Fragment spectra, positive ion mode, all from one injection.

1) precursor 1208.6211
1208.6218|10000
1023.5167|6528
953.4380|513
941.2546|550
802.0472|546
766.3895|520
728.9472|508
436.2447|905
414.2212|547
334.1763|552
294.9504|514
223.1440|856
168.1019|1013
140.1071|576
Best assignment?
By mass alone: 168.1019 C9H14NO2+, 140.1071 C8H14NO+. Eluted at 785 s.

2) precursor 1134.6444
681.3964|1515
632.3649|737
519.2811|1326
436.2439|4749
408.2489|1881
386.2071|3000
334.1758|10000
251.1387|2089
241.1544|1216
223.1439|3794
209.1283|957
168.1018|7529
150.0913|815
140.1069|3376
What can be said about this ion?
By mass alone: 150.0913 C9H12NO+, 140.1069 C8H14NO+. Eluted at 761 s.

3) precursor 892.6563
329.3048|511 <C20H41O3+>
285.2786|892 <C18H37O2+>
221.1382|702 <C10H21O5+>
177.1121|2776 <C8H17O4+>
175.0964|539 <C8H15O4+>
161.1171|497 <C8H17O3+>
133.0860|7837 <C6H13O3+>
131.0703|702 <C6H11O3+>
117.0912|1730 <C6H13O2+>
111.1171|470 <C8H15+>
97.1016|648 <C7H13+>
89.0602|10000 <C4H9O2+>
87.0446|1512 <C4H7O2+>
85.1017|1223 <C6H13+>
Best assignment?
Tentatively CCCCCCCCCCCCCCOCCOCCOCCOCCOCCOCCOCCOCCOCCOCCOCCOCCOCCOCCOCCO or a related isomer (C44H90O16, [M+NH4]+). Eluted at 952 s.
Structure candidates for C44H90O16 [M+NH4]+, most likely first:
  33% CCCCCCCCCCCCCCOCCOCCOCCOCCOCCOCCOCCOCCOCCOCCOCCOCCOCCOCCOCCO
  67% other

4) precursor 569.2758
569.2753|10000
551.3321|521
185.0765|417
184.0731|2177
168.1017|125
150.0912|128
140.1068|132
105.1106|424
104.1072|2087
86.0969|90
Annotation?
By mass alone: 150.0912 C9H12NO+, 140.1068 C8H14NO+, 104.1072 C5H14NO+. Commonly read as 104.1072 (choline), though other structures fit. Eluted at 836 s.

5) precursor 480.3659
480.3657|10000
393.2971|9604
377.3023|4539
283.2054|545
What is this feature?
Tentative formulas, best first: C26H51NNaO5+ (81% of fragment height). Eluted at 864 s.

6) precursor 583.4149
187.1480|3124 <C14H19+>
175.1480|2739 <C13H19+>
173.1324|2897 <C13H17+>
157.1011|3117 <C12H13+>
145.1011|4169 <C11H13+>
135.1168|5572 <C10H15+>
133.1012|3564 <C10H13+>
133.0859|2880
121.1013|10000 <C9H13+>
119.0857|5545 <C9H11+>
109.1014|3517 <C8H13+>
107.0858|3662 <C8H11+>
105.0702|2974 <C8H9+>
89.0602|3584
Annotation?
Likely formula C40H54O3 ([M+H]+, ion C40H55O3+). Class: Prenol lipids. Eluted at 941 s.

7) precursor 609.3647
296.2580|2222 <C18H34NO2+>
228.1592|874 <C12H22NO3+>
210.1487|10000 <C12H20NO2+>
Identity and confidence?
Tentative composition C32H54N2O7P+. Another ion of the same compound would help confirm this. Eluted at 845 s.

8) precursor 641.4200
641.4194|10000 <precursor>
549.3570|9673 <C35H49O5+>
323.2001|1542 <C22H27O2+>
263.1791|1277 <C20H23+>
251.1791|1143 <C19H23+>
221.1534|6758 <C14H21O2+>
203.1429|2188 <C14H19O+>
165.0909|1392 <C10H13O2+>
157.1011|1292 <C12H13+>
149.0960|1594 <C10H13O+>
145.1011|1025 <C11H13+>
121.1013|1672 <C9H13+>
119.0856|1119 <C9H11+>
107.0858|1071 <C8H11+>
What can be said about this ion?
Likely formula C42H56O5 ([M+H]+, ion C42H57O5+). This scan alone may not settle the call. Eluted at 874 s.
Structure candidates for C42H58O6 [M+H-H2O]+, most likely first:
  18% Fucoxanthin, CC(=O)OC1CC(C)(C)C(=C=CC(C)=CC=CC(C)=CC=CC=C(C)C=CC=C(C)C(=O)CC23OC2(C)CC(O)CC3(C)C)C(C)(O)C1
  82% other

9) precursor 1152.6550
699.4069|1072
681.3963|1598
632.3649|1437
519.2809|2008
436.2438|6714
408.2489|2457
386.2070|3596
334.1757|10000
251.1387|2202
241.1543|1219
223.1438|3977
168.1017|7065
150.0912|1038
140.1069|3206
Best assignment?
By mass alone: 150.0912 C9H12NO+, 140.1069 C8H14NO+. Eluted at 757 s.

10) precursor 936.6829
551.2652|4612
285.2786|881 <C18H37O2+>
221.1383|599 <C10H21O5+>
177.1121|2812 <C8H17O4+>
175.0965|656 <C8H15O4+>
161.1172|619 <C8H17O3+>
133.0860|8140 <C6H13O3+>
131.0704|723 <C6H11O3+>
117.0912|1765 <C6H13O2+>
97.1016|681 <C7H13+>
89.0602|10000 <C4H9O2+>
87.0446|1825 <C4H7O2+>
85.1017|1125 <C6H13+>
83.0861|541 <C6H11+>
What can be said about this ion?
Tentatively CCCCCCCCCCCCCCOCCOCCOCCOCCOCCOCCOCCOCCOCCOCCOCCOCCOCCOCCOCCOCCO or a related isomer (C46H94O17, [M+NH4]+). Eluted at 951 s.
Structure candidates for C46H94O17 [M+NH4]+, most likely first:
  41% CCCCCCCCCCCCCCOCCOCCOCCOCCOCCOCCOCCOCCOCCOCCOCCOCCOCCOCCOCCOCCO
  59% other

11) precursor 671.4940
257.2474|646 <C16H33O2+>
221.1383|444 <C10H21O5+>
177.1121|2048 <C8H17O4+>
133.0860|7710 <C6H13O3+>
117.0913|1337 <C6H13O2+>
111.1172|451 <C8H15+>
97.1017|500 <C7H13+>
89.0602|10000 <C4H9O2+>
87.0446|879 <C4H7O2+>
85.1017|1388 <C6H13+>
Which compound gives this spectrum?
Tentative composition C34H71O12+. Eluted at 911 s.

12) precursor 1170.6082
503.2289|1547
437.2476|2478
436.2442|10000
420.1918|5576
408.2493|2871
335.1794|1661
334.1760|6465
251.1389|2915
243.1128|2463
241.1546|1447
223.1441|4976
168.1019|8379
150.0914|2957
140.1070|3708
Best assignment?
By mass alone: 168.1019 C9H14NO2+, 150.0914 C9H12NO+, 140.1070 C8H14NO+. Eluted at 751 s.

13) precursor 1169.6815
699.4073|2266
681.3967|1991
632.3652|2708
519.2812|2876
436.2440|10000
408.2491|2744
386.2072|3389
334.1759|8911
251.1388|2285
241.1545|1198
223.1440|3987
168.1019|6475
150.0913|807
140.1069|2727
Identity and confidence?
By mass alone: 150.0913 C9H12NO+, 140.1069 C8H14NO+. Eluted at 760 s.

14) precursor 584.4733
584.4731|570 <precursor>
567.4465|2742 <C30H63O9+>
371.2273|1416 <C16H35O9+>
329.3048|974
285.2786|1835 <C18H37O2+>
241.2524|521 <C16H33O+>
221.1382|854 <C10H21O5+>
177.1121|3928 <C8H17O4+>
133.0860|9365 <C6H13O3+>
117.0912|901 <C6H13O2+>
97.1016|756 <C7H13+>
89.0602|10000 <C4H9O2+>
85.1017|1284 <C6H13+>
83.0861|532 <C6H11+>
What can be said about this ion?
Tentatively CCCCCCCCCCCCCCOCCOCCOCCOCCOCCOCCOCCOCCO or a related isomer (C30H62O9, [M+NH4]+). Class: Organooxygen compounds. Eluted at 967 s.
Structure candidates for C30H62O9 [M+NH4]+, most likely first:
  65% CCCCCCCCCCCCCCOCCOCCOCCOCCOCCOCCOCCOCCO
  35% other

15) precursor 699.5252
285.2787|461 <C18H37O2+>
177.1121|2231 <C8H17O4+>
133.0860|8081 <C6H13O3+>
131.0704|426 <C6H11O3+>
117.0913|1288 <C6H13O2+>
111.1172|466 <C8H15+>
97.1017|692 <C7H13+>
89.0602|10000 <C4H9O2+>
87.0446|928 <C4H7O2+>
85.1018|1261 <C6H13+>
83.0861|544 <C6H11+>
Best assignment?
Tentatively CCCCCCCCCCCCCCOCCOCCOCCOCCOCCOCCOCCOCCOCCOCCOCCO or a related isomer (C36H74O12, [M+H]+). Class: Organooxygen compounds. Eluted at 961 s.
Structure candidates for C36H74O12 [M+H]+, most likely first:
  58% CCCCCCCCCCCCCCOCCOCCOCCOCCOCCOCCOCCOCCOCCOCCOCCO
  42% other

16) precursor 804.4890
373.2160|2773 <C26H29O2+>
313.1797|670 <C20H25O3+>
269.1534|1803 <C18H21O2+>
251.1429|1168 <C18H19O+>
225.1272|4026 <C16H17O+>
177.1121|3022
175.0965|737 <C8H15O4+>
133.0860|10000
131.0856|870 <C10H11+>
131.0703|878 <C6H11O3+>
121.0650|649 <C8H9O+>
105.0702|6660 <C8H9+>
89.0602|9585
87.0446|1558 <C4H7O2+>
Best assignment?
Tentative composition C44H70NO12+. Eluted at 886 s.

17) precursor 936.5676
373.2157|3247 <C26H29O2+>
269.1532|1123 <C18H21O2+>
251.1427|1152 <C18H19O+>
225.1271|4275 <C16H17O+>
223.1114|636 <C16H15O+>
177.1119|2810 <C8H17O4+>
175.0963|859 <C8H15O4+>
147.0803|657 <C10H11O+>
133.0858|10000 <C6H13O3+>
131.0855|1046 <C10H11+>
131.0702|1172 <C6H11O3+>
105.0701|7832 <C8H9+>
89.0601|9609 <C4H9O2+>
87.0445|2179 <C4H7O2+>
What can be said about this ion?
Tentative composition C50H82NO15+. Eluted at 880 s.

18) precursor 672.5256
655.4990|1392 <C34H71O11+>
459.2798|552 <C20H43O11+>
329.3048|977 <C20H41O3+>
285.2787|1698 <C18H37O2+>
257.2262|858 <C19H29+>
221.1383|891 <C10H21O5+>
177.1121|3438 <C8H17O4+>
133.0860|9390 <C6H13O3+>
117.0913|1321 <C6H13O2+>
111.1172|589 <C8H15+>
97.1016|721 <C7H13+>
89.0602|10000 <C4H9O2+>
87.0446|739 <C4H7O2+>
85.1017|1091 <C6H13+>
Which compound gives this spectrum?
Likely formula C34H70O11 ([M+NH4]+, ion C34H74NO11+). Eluted at 963 s.
Structure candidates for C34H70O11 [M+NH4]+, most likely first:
  28% CCCCCCCCCCCCCCOCCOCCOCCOCCOCCOCCOCCOCCOCCOCCO
  5% CCCCCCCCCCCCC(C)OCCOCCOCCOCCOCCOCCOCCOCCOCCOCCO (in silico)
  67% other

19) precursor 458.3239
458.3239|10000 <precursor>
399.3295|100
311.2769|72
149.0637|54
148.0603|227 <C5H10NO4+>
Which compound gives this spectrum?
Likely formula C26H45NO4 ([M+Na]+, ion C26H45NNaO4+). Another ion of the same compound would help confirm this. Eluted at 934 s.

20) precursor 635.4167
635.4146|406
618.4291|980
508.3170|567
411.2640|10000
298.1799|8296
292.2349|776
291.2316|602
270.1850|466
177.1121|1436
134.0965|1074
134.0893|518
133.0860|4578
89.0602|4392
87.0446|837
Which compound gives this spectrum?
By mass alone: 134.0965 C9H12N+, 133.0860 C6H13O3+, 89.0602 C4H9O2+, 87.0446 C4H7O2+. Commonly read as 133.0860 (polyethylene glycol unit), 89.0602 (polyethylene glycol unit), though other structures fit. Eluted at 898 s.

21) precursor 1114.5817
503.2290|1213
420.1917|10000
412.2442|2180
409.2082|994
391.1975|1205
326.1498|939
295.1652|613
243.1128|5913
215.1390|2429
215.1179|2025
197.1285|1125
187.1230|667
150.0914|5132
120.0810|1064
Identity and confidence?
By mass alone: 150.0914 C9H12NO+, 120.0810 C8H10N+. Eluted at 744 s.

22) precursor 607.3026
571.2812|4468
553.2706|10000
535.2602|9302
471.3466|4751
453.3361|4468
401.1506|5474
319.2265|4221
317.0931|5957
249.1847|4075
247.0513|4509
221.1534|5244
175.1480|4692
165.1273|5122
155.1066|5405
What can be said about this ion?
Tentative formulas, best first: C32H48O9P+ (100% of fragment height). Neutral losses: 2 H2O to 571.2812, 3 H2O to 553.2706. By mass alone: 165.1273 C11H17O+, 155.1066 C9H15O2+. Eluted at 934 s.

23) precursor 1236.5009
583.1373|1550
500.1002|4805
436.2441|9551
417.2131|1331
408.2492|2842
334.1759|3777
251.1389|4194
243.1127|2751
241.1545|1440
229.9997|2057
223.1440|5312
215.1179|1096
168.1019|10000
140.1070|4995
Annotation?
By mass alone: 140.1070 C8H14NO+. Eluted at 763 s.

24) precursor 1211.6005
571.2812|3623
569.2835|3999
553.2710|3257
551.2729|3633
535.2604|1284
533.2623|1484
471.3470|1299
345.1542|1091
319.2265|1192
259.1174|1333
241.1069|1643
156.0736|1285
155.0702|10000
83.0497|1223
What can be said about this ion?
By mass alone: 155.0702 C8H11O3+. Eluted at 931 s.

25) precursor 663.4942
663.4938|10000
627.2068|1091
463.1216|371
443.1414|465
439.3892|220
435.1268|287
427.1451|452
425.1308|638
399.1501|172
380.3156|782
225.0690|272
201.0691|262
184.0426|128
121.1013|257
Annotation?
By mass alone: 121.1013 C9H13+. Eluted at 882 s.

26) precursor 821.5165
821.5164|2542 <precursor>
554.3586|681
542.3334|1157 <C28H48NO9+>
490.3272|2095
429.2494|1411 <C22H37O8+>
332.1966|692
301.1544|408 <C17H21N2O3+>
211.1439|2515 <C11H19N2O2+>
142.0862|10000 <C7H12NO2+>
134.0964|422 <C9H12N+>
133.0859|499
114.0916|5020 <C6H12NO+>
89.0602|459
What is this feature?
Tentative composition C44H73N2O12+. Another ion of the same compound would help confirm this. Eluted at 888 s.

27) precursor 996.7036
301.2737|473 <C18H37O3+>
257.2473|834 <C16H33O2+>
221.1382|493 <C10H21O5+>
177.1121|2133 <C8H17O4+>
175.0965|501 <C8H15O4+>
161.1173|505 <C8H17O3+>
133.0860|7344 <C6H13O3+>
131.0704|670 <C6H11O3+>
117.0912|1743 <C6H13O2+>
111.1171|452 <C8H15+>
97.1016|605 <C7H13+>
89.0602|10000 <C4H9O2+>
87.0446|2081 <C4H7O2+>
85.1017|1219 <C6H13+>
Annotation?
Likely formula C48H98O19 ([M+NH4]+, ion C48H102NO19+). Eluted at 902 s.
Structure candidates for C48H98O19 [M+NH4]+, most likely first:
  30% CCCCCCCCCCCCOCCOCCOCCOCCOCCOCCOCCOCCOCCOCCOCCOCCOCCOCCOCCOCCOCCOCCO
  70% other

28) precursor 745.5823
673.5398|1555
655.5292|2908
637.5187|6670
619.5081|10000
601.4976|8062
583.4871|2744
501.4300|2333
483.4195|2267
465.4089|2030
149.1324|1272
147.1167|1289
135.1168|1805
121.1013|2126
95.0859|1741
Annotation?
By mass alone: 149.1324 C11H17+, 147.1167 C11H15+, 135.1168 C10H15+, 121.1013 C9H13+, 95.0859 C7H11+. Eluted at 774 s.

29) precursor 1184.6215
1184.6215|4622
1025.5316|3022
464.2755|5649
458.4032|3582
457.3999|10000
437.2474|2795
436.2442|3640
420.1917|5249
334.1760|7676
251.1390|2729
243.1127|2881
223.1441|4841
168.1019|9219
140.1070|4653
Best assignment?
By mass alone: 140.1070 C8H14NO+. Eluted at 801 s.

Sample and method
Sample origin: Cyanobacteria
MS platform: Q Exactive
Preparation in this study: Crude extract, SPE fractions and purified compound analysed by UHR-MS/MS on a Q Exactive at 140k resolution.
Method: Q Exactive, 140k resolution
Data set: MS/MS screening of Rivulariapeptolide Extracts
Tags: Natural Products, Rivulariapeptolide, MS/MS
